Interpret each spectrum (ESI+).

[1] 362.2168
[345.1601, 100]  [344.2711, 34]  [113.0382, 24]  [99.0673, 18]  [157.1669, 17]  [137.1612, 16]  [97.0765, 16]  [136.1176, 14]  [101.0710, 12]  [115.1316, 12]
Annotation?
By mass alone: 113.0382 C9H5+, 101.0710 C4H9N2O+, 97.0765 C5H9N2+. Retention time: 8.6 min.

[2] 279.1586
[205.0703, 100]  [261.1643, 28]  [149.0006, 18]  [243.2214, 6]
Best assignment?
The ion is C16H23O4+. A better scan would help confirm this. Much of the strong signal is not assigned to this ion. Retention time: 8.6 min.

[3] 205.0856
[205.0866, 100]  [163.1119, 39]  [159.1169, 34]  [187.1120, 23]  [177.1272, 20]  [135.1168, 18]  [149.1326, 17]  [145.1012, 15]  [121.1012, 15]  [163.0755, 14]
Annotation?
Ion formula probably C12H13O3+. A better scan would help confirm this. Retention time: 8.7 min.

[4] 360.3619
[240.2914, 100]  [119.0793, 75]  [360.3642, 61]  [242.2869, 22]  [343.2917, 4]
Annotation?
The ion is C25H46N+. A better scan would help confirm this. Much of the strong signal is not assigned to this ion. Retention time: 8.9 min.

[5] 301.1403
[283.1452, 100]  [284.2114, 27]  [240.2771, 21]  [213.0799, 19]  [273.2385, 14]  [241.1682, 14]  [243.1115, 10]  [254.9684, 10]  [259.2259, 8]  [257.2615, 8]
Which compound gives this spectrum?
The ion is C16H22NaO4+. This ion alone may not settle the call. Much of the strong signal is not assigned to this ion. Retention time: 8.5 min.

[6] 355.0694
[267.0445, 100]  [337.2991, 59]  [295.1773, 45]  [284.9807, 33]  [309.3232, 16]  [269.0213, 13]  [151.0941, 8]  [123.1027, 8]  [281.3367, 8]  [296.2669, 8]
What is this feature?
Reads as siloxane background ion. A better scan would help confirm this. (p = 0.93). Retention time: 8.9 min.

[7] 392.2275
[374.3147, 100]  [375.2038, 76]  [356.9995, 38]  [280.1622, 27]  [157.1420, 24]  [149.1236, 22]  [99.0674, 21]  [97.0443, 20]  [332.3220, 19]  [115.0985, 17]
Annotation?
Ion formula probably C18H34NO8+. A better scan would help confirm this. Much of the strong signal is not assigned to this ion. Retention time: 8.8 min.

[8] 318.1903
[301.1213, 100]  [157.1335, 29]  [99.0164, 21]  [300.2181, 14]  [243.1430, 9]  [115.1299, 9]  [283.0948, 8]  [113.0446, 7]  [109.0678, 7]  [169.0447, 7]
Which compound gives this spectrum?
The ion is C15H28NO6+. A better scan would help confirm this. Much of the strong signal is not assigned to this ion. Retention time: 8.5 min.

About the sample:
Organism: Homo sapiens
Mass spectrometer: LTQ Orbitrap Velos
Study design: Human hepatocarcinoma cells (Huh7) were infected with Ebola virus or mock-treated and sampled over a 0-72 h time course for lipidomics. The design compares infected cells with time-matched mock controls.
Time: 48 h
Treatment: mock infection (no virus)
Material: hepatocarcinoma cell line cells
Extract: chloroform/methanol lipid phase (MPLEx)
Method: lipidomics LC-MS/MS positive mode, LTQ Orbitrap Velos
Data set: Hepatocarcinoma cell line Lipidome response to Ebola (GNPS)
